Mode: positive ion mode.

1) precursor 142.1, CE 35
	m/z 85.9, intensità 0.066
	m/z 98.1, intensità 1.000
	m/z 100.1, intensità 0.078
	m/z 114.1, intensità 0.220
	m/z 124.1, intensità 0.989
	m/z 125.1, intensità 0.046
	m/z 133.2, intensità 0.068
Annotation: Tentative composition C6H12N3O+. A better scan would help confirm this. Observed at 14.7 min.

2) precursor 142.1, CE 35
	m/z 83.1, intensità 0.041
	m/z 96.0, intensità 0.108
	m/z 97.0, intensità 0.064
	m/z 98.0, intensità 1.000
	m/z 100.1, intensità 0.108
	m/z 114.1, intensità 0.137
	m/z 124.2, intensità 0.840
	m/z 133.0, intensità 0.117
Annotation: Tentative composition C6H12N3O+. A better scan would help confirm this. Observed at 14.7 min.

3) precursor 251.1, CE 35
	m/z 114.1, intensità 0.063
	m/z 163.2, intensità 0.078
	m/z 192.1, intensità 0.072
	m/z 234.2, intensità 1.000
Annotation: Tentative composition C13H19N2O3+. A better scan would help confirm this. Observed at 14.7 min.

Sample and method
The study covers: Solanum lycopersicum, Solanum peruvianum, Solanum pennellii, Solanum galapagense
MS platform: LTQ-FT (Thermo Fisher Scientific)
Sample metadata: cultivar: Micro-Tom; tissue: fruit; organism: Solanum lycopersicum
Dataset: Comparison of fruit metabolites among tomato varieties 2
